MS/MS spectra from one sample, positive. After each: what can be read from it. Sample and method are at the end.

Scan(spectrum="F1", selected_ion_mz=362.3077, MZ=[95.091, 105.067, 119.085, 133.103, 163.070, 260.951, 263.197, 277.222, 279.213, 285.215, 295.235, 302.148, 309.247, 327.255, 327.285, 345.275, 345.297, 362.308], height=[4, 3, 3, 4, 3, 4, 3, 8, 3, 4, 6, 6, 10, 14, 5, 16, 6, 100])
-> Low-mass fragments fit 119.085 C9H11+. Formula: undetermined. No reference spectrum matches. tR 4.1 min.

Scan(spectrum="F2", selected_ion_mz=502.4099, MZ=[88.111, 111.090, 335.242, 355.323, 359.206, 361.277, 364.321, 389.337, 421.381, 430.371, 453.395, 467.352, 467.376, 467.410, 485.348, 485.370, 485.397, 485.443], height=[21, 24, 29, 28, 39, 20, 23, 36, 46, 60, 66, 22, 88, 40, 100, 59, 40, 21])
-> Low-mass fragments fit 88.111 C5H14N+. Formula: undetermined. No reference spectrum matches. tR 4.4 min.

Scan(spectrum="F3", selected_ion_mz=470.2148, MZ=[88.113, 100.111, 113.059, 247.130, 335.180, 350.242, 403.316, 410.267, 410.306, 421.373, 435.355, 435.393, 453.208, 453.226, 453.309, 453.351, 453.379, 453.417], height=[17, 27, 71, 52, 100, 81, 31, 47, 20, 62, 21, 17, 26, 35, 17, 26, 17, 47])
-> Low-mass fragments fit 100.111 C6H14N+, 88.113 C5H14N+. Formula: undetermined. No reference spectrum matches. tR 3.4 min.

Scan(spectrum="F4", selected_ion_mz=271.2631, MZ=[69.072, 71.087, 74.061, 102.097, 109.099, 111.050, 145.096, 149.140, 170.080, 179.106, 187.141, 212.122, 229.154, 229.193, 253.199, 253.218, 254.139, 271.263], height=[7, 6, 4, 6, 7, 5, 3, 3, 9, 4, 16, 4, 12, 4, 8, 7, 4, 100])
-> Formula: undetermined. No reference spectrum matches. tR 3.2 min.

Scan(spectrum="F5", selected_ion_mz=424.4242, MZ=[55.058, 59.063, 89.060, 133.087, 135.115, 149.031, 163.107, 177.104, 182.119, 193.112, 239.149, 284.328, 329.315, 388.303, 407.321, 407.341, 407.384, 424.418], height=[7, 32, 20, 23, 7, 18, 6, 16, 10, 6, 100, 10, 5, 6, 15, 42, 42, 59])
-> Low-mass fragments fit 163.107 C6H15N2O3+, 89.060 C4H9O2+. Often a marker: 89.060 (polyethylene glycol unit); isomers are possible. Formula: undetermined. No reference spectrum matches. tR 5.1 min.

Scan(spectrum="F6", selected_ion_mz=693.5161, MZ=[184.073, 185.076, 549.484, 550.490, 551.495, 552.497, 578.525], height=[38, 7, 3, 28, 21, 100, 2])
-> Neutral losses: C2H8NO4P to 552.497. Candidate ion formulas, none certain: C36H74N2O8P+ (score 0.34, explains 100%). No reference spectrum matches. tR 6.2 min.

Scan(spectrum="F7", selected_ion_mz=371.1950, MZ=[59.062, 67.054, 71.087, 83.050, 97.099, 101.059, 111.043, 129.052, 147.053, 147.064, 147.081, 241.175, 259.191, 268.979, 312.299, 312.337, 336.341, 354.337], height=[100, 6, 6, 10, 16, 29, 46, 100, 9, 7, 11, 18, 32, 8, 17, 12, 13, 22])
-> Low-mass fragments fit 83.050 C5H7O+, 67.054 C5H7+. Formula: undetermined. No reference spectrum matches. tR 4.5 min.

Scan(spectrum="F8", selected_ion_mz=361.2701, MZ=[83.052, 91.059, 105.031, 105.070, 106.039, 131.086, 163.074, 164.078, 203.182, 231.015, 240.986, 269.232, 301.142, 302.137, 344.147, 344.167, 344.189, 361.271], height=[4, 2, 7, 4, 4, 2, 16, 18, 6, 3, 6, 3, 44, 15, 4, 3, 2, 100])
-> Low-mass fragments fit 131.086 C10H11+, 106.039 C5H4N3+, 105.070 C8H9+. Formula: undetermined. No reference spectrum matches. tR 4.6 min.

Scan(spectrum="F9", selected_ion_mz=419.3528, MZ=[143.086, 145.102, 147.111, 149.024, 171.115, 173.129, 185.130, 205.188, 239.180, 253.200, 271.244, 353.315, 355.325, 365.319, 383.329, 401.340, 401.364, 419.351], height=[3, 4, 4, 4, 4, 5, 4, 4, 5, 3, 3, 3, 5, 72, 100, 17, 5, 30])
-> Neutral losses: 3 H2O to 365.319. Candidate ion formulas, none certain: C27H47O3+ (score 0.94, explains 47%). Assuming C27H47O3+: main product ions: 401.340 C27H45O2+, 383.329 C27H43O+, 365.319 C27H41+. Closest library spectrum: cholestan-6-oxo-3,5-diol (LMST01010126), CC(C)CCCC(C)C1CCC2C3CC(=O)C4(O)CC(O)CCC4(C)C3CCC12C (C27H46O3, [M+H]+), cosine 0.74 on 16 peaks; too weak to name it. tR 4.0 min.

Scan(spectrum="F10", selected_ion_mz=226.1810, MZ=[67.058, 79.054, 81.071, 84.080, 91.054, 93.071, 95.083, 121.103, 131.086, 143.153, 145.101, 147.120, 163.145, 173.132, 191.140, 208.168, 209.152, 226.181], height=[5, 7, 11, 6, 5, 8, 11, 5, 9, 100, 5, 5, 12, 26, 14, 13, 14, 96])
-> Composition C13H24NO2+; not identified further. A better scan would help confirm this. tR 3.0 min.

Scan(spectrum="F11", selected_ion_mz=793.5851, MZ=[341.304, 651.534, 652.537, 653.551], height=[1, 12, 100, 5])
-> Tentative composition C45H82N2O7P+. Another ion of the same compound would help confirm this. tR 6.8 min.

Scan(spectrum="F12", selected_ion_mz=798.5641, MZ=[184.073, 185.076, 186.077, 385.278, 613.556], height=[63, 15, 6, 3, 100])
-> Probably LPS 38:4, C44H80NO9P, as [M+H]+. tR 6.4 min.
Peak formulas, by exact mass: 613.556 C41H73O3+; 184.073 C5H15NO4P+

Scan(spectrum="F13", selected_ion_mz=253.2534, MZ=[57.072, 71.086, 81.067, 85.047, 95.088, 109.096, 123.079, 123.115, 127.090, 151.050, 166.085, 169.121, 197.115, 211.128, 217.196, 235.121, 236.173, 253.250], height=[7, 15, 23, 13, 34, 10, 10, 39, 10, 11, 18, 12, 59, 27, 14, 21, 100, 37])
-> Tentative composition C17H33O+. May be an in-source fragment. tR 3.1 min.

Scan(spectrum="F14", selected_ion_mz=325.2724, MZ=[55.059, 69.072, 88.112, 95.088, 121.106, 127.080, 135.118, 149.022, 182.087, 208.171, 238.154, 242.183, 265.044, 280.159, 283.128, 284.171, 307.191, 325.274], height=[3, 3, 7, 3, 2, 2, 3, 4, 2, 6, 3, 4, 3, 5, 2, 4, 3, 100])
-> Low-mass fragments fit 135.118 C10H15+, 88.112 C5H14N+. Formula: undetermined. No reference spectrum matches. tR 4.8 min.

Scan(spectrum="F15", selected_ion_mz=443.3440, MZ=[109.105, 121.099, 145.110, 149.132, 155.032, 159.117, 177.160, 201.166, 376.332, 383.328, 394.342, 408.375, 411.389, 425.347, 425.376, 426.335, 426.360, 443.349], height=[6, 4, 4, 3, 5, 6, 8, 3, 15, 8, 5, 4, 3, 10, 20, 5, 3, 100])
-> Low-mass fragments fit 159.117 C12H15+, 149.132 C11H17+. Formula: undetermined. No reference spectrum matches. tR 4.0 min.

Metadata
Organism or sample type: Mus musculus
Sample metadata: material: macrophages; genotype: wild type; treatment: adipocyte conditioned medium, BSA; method: QTOF positive mode
Dataset: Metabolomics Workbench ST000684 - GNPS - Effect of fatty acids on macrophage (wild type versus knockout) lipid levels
